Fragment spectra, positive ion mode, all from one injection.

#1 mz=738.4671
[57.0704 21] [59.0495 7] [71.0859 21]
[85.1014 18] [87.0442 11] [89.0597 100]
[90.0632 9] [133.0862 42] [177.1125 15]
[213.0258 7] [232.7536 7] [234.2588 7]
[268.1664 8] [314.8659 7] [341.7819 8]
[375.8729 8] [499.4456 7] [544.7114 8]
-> Low-mass fragments fit 133.0862 C6H13O3+, 89.0597 C4H9O2+, 87.0442 C4H7O2+, 85.1014 C6H13+, 71.0859 C5H11+, 59.0495 C3H7O+. Possible markers: 133.0862 (polyethylene glycol unit), 89.0597 (polyethylene glycol unit). RT = 6.6 min

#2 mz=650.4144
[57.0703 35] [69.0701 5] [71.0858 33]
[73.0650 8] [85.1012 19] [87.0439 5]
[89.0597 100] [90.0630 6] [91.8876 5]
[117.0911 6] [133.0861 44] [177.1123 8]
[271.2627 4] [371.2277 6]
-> Ion C29H64NO12S+, likely [M+NH4]+ of C29H60O12S; structure open. Confidence 0.75. RT = 6.5 min.
Assigned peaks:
  57.0703 C4H9+
  69.0701 C5H9+
  71.0858 C5H11+
  73.0650 C4H9O+
  85.1012 C6H13+
  87.0439 C4H7O2+
  89.0597 C4H9O2+
  117.0911 C6H13O2+
  133.0861 C6H13O3+
  177.1123 C8H17O4+
  271.2627 C17H35O2+
  371.2277 C16H35O9+
Structure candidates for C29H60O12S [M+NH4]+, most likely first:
  CCCCCCCCCCCCCOCCOCCOCCOCCOCCOCCOCCOCCOS(=O)(=O)O 48%
  other 52%

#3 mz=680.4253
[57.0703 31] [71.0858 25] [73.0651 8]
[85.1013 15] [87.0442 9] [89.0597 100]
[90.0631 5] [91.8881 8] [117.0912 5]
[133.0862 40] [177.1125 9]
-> [M+NH4]+ of C30H62O13S; a weak lead is CCCCCCCCCCCCOCCOCCOCCOCCOCCOCCOCCOCCOCCOS(=O)(=O)O or something close to it. Class: Organic sulfuric acids and derivatives. Confidence 0.55. RT = 6.0 min.
Assigned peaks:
  57.0703 C4H9+
  71.0858 C5H11+
  73.0651 C4H9O+
  85.1013 C6H13+
  87.0442 C4H7O2+
  89.0597 C4H9O2+
  117.0912 C6H13O2+
  133.0862 C6H13O3+
  177.1125 C8H17O4+
Structure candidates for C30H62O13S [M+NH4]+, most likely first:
  CCCCCCCCCCCCOCCOCCOCCOCCOCCOCCOCCOCCOCCOS(=O)(=O)O 55%
  other 45%

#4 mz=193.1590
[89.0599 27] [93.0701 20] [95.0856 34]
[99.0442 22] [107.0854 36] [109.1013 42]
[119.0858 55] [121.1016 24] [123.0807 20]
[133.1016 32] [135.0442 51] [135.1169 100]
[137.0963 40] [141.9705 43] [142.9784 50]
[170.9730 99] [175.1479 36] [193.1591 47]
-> Best ion formula, uncertain: C13H21O+. Confidence 0.85. RT = 3.0 min.
Assigned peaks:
  93.0701 C7H9+ (C6H12O lost)
  95.0856 C7H11+ (C6H10O lost)
  107.0854 C8H11+ (C5H10O lost)
  109.1013 C8H13+ (C5H8O lost)
  119.0858 C9H11+ (C4H10O lost)
  121.1016 C9H13+ (C4H8O lost)
  123.0807 C8H11O+ (C5H10 lost)
  133.1016 C10H13+ (C3H8O lost)
  135.1169 C10H15+ (C3H6O lost)
  137.0963 C9H13O+ (C4H8 lost)
  175.1479 C13H19+ (H2O lost)
  193.1591 C13H21O+ precursor
Structure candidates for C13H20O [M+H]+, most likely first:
  Ionone, CC(=O)C=CC1C(C)=CCCC1(C)C 11%
  other 89%

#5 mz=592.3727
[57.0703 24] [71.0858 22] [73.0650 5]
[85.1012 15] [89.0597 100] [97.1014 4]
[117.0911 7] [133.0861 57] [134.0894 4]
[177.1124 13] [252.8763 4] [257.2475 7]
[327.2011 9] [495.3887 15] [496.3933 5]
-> [M+NH4]+ of C26H54O11S; a weak lead is CCCCCCCCCCCCOCCOCCOCCOCCOCCOCCOCCOS(=O)(=O)O or something close to it. Class: Organic sulfuric acids and derivatives. Confidence 0.62. RT = 6.0 min.
Assigned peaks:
  57.0703 C4H9+
  71.0858 C5H11+
  73.0650 C4H9O+
  85.1012 C6H13+
  89.0597 C4H9O2+
  97.1014 C7H13+
  117.0911 C6H13O2+
  133.0861 C6H13O3+
  177.1124 C8H17O4+
  257.2475 C16H33O2+
  327.2011 C14H31O8+
  495.3887 C26H55O8+ (H3NO3S lost)
Structure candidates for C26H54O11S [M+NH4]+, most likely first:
  CCCCCCCCCCCCOCCOCCOCCOCCOCCOCCOCCOS(=O)(=O)O 62%
  other 38%

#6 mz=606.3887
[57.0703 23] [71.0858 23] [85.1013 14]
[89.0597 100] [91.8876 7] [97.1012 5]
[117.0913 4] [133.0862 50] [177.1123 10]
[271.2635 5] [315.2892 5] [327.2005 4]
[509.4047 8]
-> [M+NH4]+ of C27H56O11S; a weak lead is CCCCCCCCCCCCCOCCOCCOCCOCCOCCOCCOCCOS(=O)(=O)O or something close to it. Class: Organic sulfuric acids and derivatives. Confidence 0.63. RT = 6.5 min.
Assigned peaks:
  57.0703 C4H9+
  71.0858 C5H11+
  85.1013 C6H13+
  89.0597 C4H9O2+
  97.1012 C7H13+
  117.0913 C6H13O2+
  133.0862 C6H13O3+
  177.1123 C8H17O4+
  271.2635 C17H35O2+
  315.2892 C19H39O3+
  509.4047 C27H57O8+ (H3NO3S lost)
Structure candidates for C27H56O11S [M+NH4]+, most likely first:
  CCCCCCCCCCCCCOCCOCCOCCOCCOCCOCCOCCOS(=O)(=O)O 63%
  other 37%

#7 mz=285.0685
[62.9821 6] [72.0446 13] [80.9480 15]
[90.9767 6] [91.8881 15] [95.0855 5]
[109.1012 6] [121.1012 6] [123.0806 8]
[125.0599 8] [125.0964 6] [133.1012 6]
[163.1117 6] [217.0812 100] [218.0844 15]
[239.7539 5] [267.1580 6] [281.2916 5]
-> Low-mass fragments fit 72.0446 C3H6NO+. RT = 3.6 min

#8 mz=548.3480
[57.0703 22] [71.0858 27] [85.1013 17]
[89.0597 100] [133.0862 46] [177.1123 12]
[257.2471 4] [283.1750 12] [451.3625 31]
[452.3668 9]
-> [M+NH4]+ of C24H50O10S; a weak lead is CCCCCCCCCCCCOCCOCCOCCOCCOCCOCCOS(=O)(=O)O or something close to it. Class: Organic sulfuric acids and derivatives. Confidence 0.57. RT = 6.0 min.
Assigned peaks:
  57.0703 C4H9+
  71.0858 C5H11+
  85.1013 C6H13+
  89.0597 C4H9O2+
  133.0862 C6H13O3+
  177.1123 C8H17O4+
  257.2471 C16H33O2+
  283.1750 C12H27O7+
  451.3625 C24H51O7+ (H3NO3S lost)
Structure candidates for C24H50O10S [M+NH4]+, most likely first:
  CCCCCCCCCCCCOCCOCCOCCOCCOCCOCCOS(=O)(=O)O 57%
  other 43%

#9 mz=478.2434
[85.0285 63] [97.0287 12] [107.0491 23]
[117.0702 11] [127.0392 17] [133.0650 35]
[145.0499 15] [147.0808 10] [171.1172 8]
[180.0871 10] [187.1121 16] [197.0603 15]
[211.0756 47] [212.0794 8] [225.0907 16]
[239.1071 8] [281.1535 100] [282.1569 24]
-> [M+NH4]+ of C25H32O8; a weak lead is Aceroside I, OCC1OC(Oc2ccc3cc2Oc2ccc(cc2)CCC(O)CCCC3)C(O)C(O)C1O or something close to it. Confidence 0.51. RT = 3.3 min.
Assigned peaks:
  85.0285 C4H5O2+
  97.0287 C5H5O2+
  107.0491 C7H7O+
  117.0702 C9H9+
  127.0392 C6H7O3+
  133.0650 C9H9O+
  145.0499 C6H9O4+
  147.0808 C10H11O+
  171.1172 C13H15+
  180.0871 C6H14NO5+
  187.1121 C13H15O+
  197.0603 C13H9O2+
  211.0756 C14H11O2+
  225.0907 C15H13O2+
  239.1071 C16H15O2+
  281.1535 C19H21O2+ (C6H15NO6 lost)
Structure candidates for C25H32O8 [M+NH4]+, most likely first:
  Aceroside I, OCC1OC(Oc2ccc3cc2Oc2ccc(cc2)CCC(O)CCCC3)C(O)C(O)C1O 20%
  Aceroside B1, OCC1OC(Oc2ccc3cc2Oc2ccc(cc2)CCCCC(O)CC3)C(O)C(O)C1O 10%
  OCC1OC(Oc2cc3ccc2Oc2ccc(cc2)CCC(O)CCCC3)C(O)C(O)C1O 3%
  other 67%

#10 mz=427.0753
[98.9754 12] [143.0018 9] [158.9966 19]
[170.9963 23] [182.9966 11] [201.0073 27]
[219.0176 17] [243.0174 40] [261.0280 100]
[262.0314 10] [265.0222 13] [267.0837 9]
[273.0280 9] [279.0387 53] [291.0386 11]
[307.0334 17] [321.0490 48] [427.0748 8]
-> Neutral losses: C6H10O5 to 265.0222. RT = 0.3 min

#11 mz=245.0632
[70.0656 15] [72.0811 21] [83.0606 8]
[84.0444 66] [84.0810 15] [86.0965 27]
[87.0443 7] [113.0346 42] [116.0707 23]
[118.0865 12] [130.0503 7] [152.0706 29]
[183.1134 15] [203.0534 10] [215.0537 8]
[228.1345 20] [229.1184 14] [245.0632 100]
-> Neutral losses: CH2O to 215.0537, C2H2O to 203.0534. Low-mass fragments fit 152.0706 C8H10NO2+, 113.0346 C4H5N2O2+, 87.0443 C4H7O2+, 84.0444 C4H6NO+, 83.0606 C4H7N2+, 70.0656 C4H8N+. Possible markers: 84.0444 (glutamate or glutamine fragment), 70.0656 (proline immonium). RT = 0.3 min

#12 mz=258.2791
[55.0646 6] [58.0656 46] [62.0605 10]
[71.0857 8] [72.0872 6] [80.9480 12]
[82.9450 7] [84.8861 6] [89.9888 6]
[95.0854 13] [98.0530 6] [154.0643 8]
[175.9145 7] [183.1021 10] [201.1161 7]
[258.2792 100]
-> Best ion formula, uncertain: C16H36NO+. RT = 4.9 min

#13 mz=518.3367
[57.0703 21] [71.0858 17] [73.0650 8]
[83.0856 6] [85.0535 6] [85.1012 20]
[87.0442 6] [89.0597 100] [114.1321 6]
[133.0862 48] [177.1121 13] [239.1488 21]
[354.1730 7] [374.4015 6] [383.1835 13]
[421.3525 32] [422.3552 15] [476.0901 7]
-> [M+NH4]+ of C23H48O9S; a weak lead is CCCCCCCCCCCCCOCCOCCOCCOCCOCCOS(=O)(=O)O or something close to it. Class: Organic sulfuric acids and derivatives. Confidence 0.62. RT = 6.5 min.
Assigned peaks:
  57.0703 C4H9+
  71.0858 C5H11+
  73.0650 C4H9O+
  83.0856 C6H11+
  85.1012 C6H13+
  87.0442 C4H7O2+
  89.0597 C4H9O2+
  133.0862 C6H13O3+
  177.1121 C8H17O4+
  239.1488 C10H23O6+
  421.3525 C23H49O6+ (H3NO3S lost)
Structure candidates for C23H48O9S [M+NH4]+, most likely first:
  CCCCCCCCCCCCCOCCOCCOCCOCCOCCOS(=O)(=O)O 62%
  other 38%

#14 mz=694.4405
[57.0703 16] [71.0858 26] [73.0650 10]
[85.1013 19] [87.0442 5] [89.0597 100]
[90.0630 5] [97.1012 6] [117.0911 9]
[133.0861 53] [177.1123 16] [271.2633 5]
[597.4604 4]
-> [M+NH4]+ of C31H64O13S; a weak lead is CCCCCCCCCCCCCOCCOCCOCCOCCOCCOCCOCCOCCOCCOS(=O)(=O)O or something close to it. Class: Organic sulfuric acids and derivatives. Confidence 0.52. RT = 6.6 min.
Assigned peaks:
  57.0703 C4H9+
  71.0858 C5H11+
  73.0650 C4H9O+
  85.1013 C6H13+
  87.0442 C4H7O2+
  89.0597 C4H9O2+
  97.1012 C7H13+
  117.0911 C6H13O2+
  133.0861 C6H13O3+
  177.1123 C8H17O4+
  271.2633 C17H35O2+
Structure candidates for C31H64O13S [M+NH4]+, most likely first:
  CCCCCCCCCCCCCOCCOCCOCCOCCOCCOCCOCCOCCOCCOS(=O)(=O)O 52%
  other 48%

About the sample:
Source: Homo sapiens
Mass spectrometer: Q Exactive
Method: positive mode, Q Exactive
Material: stool
Clinical group: schizophrenia
Dataset: Schizophrenia and aging study
